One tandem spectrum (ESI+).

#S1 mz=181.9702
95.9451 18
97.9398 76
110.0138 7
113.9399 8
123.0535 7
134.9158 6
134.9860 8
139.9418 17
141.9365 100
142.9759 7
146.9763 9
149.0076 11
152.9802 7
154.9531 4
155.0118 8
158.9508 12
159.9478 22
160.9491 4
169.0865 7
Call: Reads as inorganic or metal-containing ion. tR 40 s.

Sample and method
Instrument: maXis
Sample: run type: blank
Title: 20200205 FecalKit LCMS Evaluation
MassIVE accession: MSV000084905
